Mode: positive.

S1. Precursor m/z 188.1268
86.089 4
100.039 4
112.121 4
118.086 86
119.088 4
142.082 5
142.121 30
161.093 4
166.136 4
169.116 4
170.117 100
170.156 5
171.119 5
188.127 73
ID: Likely formula C9H17NO3 ([M+H]+, ion C9H18NO3+). A better scan would help confirm this. Confidence 0.92. Observed at 2.8 min.

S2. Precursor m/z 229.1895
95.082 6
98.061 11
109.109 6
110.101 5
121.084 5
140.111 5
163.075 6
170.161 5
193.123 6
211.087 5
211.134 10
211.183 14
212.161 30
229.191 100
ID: Unknown. Observed at 2.9 min.

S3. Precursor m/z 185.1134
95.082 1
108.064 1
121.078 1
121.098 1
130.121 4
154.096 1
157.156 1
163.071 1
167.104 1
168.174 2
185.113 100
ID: Precursor loses H2O to 167.104, CH2O2 + H2O to 121.098. Observed at 3.0 min.

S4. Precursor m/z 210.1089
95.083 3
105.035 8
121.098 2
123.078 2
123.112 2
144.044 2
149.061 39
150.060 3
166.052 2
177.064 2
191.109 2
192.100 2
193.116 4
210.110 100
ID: Best ion formula, uncertain: C9H17NNaO3+. This ion alone may not settle the call. Observed at 2.8 min.

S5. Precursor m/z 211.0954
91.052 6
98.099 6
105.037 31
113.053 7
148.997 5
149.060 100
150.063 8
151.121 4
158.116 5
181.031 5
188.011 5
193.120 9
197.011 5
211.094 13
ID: Likely formula C11H14O4 ([M+H]+, ion C11H15O4+). Confidence 0.79. Observed at 2.9 min.
Possible structures for C11H14O4 [M+H]+ (probability): 2-(2-Hydroxyethoxy)ethyl benzoate, O=C(OCCOCCO)c1ccccc1 0.37 | something else 0.63

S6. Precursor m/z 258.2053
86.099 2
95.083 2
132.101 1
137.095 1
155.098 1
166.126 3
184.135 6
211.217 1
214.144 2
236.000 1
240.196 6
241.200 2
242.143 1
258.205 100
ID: Best ion formula, uncertain: C14H28NO3+. A better scan would help confirm this. Observed at 2.8 min.

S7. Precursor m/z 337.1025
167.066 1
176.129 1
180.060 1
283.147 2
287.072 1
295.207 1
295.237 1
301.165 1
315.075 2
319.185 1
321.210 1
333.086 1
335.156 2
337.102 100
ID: Best ion formula, uncertain: C18H18NaO5+. This ion alone may not settle the call. Observed at 3.1 min.

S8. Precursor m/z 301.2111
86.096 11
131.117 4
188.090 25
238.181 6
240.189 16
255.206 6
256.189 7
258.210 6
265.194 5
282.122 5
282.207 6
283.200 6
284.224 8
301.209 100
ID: Best ion formula, uncertain: C15H29N2O4+. This spectrum alone may not be enough to confirm it. Observed at 2.9 min.

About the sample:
Organism or sample type: Homo sapiens
Instrument: maXis
Material: skin swab
Treatment: decomposition of donor body outdoors
Clinical group: deceased
Extract: 80% methanol
Method: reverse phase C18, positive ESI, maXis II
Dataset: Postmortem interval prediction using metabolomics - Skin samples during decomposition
